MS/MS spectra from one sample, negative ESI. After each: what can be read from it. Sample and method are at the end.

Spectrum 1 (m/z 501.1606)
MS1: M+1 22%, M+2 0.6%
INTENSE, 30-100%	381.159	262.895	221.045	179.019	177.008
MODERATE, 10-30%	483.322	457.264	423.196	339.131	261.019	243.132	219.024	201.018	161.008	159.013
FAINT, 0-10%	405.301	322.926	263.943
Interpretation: Best ion formula, uncertain: C22H29O13-. It comes off at 38.5 min. CE 35.

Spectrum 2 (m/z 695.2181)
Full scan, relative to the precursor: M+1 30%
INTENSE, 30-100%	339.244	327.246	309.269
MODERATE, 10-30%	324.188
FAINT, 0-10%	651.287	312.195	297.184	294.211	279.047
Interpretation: Candidate ion formulas, none certain: C26H40N4O16P- (85% of fragment height). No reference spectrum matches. It comes off at 39.1 min. CE 35.

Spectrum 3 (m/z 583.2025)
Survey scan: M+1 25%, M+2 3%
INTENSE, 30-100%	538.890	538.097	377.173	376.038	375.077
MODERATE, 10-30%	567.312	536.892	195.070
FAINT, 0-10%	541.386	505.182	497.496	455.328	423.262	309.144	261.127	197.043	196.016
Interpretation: Best ion formula, uncertain: C27H35O14-. This scan alone may not settle the call. Some main peaks are unassigned, so the spectrum may be mixed. It comes off at 38.2 min. CE 35.

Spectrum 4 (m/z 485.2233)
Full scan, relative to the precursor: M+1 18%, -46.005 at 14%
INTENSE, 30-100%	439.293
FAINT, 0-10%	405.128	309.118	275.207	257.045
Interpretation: Best ion formula, uncertain: C20H37O13-. Some main peaks are unassigned, so the spectrum may be mixed. It comes off at 38.4 min. CE 35.

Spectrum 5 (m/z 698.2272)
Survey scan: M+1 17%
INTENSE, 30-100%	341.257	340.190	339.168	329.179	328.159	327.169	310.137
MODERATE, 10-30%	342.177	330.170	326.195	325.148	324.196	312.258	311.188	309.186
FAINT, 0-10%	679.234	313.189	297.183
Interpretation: Candidate ion formulas, none certain: C24H45NO20P- (95% of fragment height). Under C24H45NO20P-: main product ions: 342.177 C13H28NO9-, 340.190 C14H31NO6P-, 330.170 C12H29NO7P-, 311.188 C17H27O5-, 309.186 C21H25O2-, 297.183 C13H30O5P-. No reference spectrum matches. It comes off at 39.4 min. CE 35.

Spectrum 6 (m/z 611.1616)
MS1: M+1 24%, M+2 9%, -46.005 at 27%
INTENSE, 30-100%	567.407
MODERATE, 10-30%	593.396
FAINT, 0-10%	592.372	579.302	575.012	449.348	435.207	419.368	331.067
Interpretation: Best ion formula, uncertain: C27H31O16-. Some main peaks are unassigned, so the spectrum may be mixed. It comes off at 38.1 min. CE 35.

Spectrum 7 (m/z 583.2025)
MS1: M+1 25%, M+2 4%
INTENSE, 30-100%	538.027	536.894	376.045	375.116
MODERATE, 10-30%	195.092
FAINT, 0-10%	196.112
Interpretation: Best ion formula, uncertain: C27H35O14-. This scan alone may not settle the call. (p = 0.90). It comes off at 38.4 min. CE 35.
Chance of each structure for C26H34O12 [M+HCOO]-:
Citrusin A, COc1cc(C=CCO)ccc1OC(CO)C(O)c1ccc(OC2OC(CO)C(O)C(O)C2O)c(OC)c1: 8%
Olivil 4'-O-glucoside, COc1cc(C2OCC(O)(Cc3ccc(OC4OC(CO)C(O)C(O)C4O)c(OC)c3)C2CO)ccc1O: 4%
none of these: 88%
Assigned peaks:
375.116 C12H23O13-
376.045 C17H12O10-•

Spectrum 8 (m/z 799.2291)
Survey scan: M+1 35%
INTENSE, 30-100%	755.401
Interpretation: Best ion formula, uncertain: C35H43O21-. Some main peaks are unassigned, so the spectrum may be mixed. It comes off at 38.4 min. CE 35.

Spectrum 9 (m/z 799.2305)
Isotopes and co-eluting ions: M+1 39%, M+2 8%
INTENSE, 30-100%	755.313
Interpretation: Best ion formula, uncertain: C35H43O21-. Some main peaks are unassigned, so the spectrum may be mixed. It comes off at 38.4 min. CE 35.

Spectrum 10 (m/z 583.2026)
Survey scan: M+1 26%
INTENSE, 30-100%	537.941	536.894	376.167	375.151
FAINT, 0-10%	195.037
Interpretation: Best ion formula, uncertain: C27H35O14-. This scan alone may not settle the call. Some main peaks are unassigned, so the spectrum may be mixed. It comes off at 38.3 min. CE 35.

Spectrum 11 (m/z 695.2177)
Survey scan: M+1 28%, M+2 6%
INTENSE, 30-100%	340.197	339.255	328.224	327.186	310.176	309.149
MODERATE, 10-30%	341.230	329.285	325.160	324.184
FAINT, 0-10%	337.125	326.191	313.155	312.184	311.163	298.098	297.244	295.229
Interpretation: Candidate ion formulas, none certain: C26H40N4O16P- (100% of fragment height). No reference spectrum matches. It comes off at 39.2 min. CE 35.

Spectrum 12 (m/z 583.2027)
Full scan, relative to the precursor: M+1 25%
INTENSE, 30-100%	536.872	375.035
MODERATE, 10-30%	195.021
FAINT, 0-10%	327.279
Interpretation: Best ion formula, uncertain: C27H35O14-. This scan alone may not settle the call. Some main peaks are unassigned, so the spectrum may be mixed. It comes off at 38.2 min. CE 35.

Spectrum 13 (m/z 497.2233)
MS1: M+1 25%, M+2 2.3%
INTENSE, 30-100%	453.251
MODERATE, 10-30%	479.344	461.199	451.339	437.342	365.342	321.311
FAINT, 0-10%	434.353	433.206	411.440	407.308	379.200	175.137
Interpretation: Candidate ion formulas, none certain: C29H32F3N2S- (42% of fragment height). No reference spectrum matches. It comes off at 38.9 min. CE 35.

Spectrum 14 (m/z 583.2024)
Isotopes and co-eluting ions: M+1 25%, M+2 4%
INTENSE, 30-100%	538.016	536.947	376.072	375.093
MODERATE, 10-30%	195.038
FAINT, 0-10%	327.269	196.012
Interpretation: Best ion formula, uncertain: C27H35O14-. This scan alone may not settle the call. Some main peaks are unassigned, so the spectrum may be mixed. It comes off at 38.3 min. CE 35.

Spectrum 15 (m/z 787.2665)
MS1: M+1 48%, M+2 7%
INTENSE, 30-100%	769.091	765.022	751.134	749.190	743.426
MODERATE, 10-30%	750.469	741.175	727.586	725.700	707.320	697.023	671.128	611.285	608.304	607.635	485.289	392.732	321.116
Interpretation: Best ion formula, uncertain: C35H47O20-. This scan alone may not settle the call. Some main peaks are unassigned, so the spectrum may be mixed. It comes off at 39.4 min. CE 35.

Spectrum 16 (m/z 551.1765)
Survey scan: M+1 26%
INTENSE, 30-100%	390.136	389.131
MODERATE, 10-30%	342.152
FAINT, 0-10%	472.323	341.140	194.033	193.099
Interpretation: Best ion formula, uncertain: C26H31O13-. It comes off at 38.1 min. CE 35.

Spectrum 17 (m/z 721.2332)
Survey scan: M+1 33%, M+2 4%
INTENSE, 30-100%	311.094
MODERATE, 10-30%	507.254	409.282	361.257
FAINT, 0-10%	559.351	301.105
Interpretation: Best ion formula, uncertain: C34H41O17-. (p = 0.53). It comes off at 39.3 min. CE 35.
Assigned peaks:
311.094 C18H15O5-

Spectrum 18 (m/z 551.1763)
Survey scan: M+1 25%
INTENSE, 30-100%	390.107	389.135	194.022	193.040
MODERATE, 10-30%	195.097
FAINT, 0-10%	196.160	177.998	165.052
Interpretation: No confident formula. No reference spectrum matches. It comes off at 38.6 min. CE 35.

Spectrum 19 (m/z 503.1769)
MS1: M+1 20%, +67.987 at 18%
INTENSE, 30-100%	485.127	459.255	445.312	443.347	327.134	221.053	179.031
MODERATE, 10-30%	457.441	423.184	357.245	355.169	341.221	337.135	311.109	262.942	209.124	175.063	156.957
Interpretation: Best ion formula, uncertain: C22H31O13-. This scan alone may not settle the call. Some main peaks are unassigned, so the spectrum may be mixed. It comes off at 39.3 min. CE 35.

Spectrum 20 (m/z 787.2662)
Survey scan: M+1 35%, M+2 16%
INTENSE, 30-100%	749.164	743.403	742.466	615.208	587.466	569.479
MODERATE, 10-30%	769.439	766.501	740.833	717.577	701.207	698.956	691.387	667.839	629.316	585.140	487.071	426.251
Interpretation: Best ion formula, uncertain: C35H47O20-. Some main peaks are unassigned, so the spectrum may be mixed. It comes off at 39.4 min. CE 35.

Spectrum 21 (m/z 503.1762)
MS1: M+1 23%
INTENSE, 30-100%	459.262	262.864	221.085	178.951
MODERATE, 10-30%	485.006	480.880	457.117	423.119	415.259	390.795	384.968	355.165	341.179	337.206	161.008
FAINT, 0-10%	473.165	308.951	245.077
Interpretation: Best ion formula, uncertain: C22H31O13-. This scan alone may not settle the call. Some main peaks are unassigned, so the spectrum may be mixed. It comes off at 39.2 min. CE 35.

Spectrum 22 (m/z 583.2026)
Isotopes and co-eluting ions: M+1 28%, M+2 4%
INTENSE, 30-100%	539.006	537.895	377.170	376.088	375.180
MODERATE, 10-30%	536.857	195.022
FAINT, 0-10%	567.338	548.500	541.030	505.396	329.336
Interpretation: Best ion formula, uncertain: C27H35O14-. This scan alone may not settle the call. Some main peaks are unassigned, so the spectrum may be mixed. It comes off at 38.1 min. CE 35.

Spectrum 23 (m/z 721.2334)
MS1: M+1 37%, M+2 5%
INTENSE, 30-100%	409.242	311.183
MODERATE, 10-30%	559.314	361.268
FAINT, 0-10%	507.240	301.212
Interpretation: No confident formula. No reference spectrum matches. It comes off at 39.3 min. CE 35.

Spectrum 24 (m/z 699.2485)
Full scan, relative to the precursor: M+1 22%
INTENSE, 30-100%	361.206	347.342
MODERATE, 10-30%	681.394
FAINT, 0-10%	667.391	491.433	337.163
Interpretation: Candidate ion formulas, none certain: C26H44N4O16P- (56% of fragment height). The first would be C26H45N4O16P as [M-H]-. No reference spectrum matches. It comes off at 38.8 min. CE 35.

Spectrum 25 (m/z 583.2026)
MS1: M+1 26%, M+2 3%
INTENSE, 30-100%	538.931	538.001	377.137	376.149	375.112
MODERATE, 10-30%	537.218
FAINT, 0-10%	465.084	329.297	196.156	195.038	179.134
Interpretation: Best ion formula, uncertain: C27H35O14-. This scan alone may not settle the call. Some main peaks are unassigned, so the spectrum may be mixed. It comes off at 38.2 min. CE 35.

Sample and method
Listed for the study as a whole: Petroselinum crispum, blank sample
Acquired on: LTQ-FT (Thermo Fisher Scientific)
Sample metadata: organism: Petroselinum crispum; treatment: cultivation shelf grown, 15N labeled; tissue: root; cultivar: Paramount
Data set: LC-MS analysis of parsley
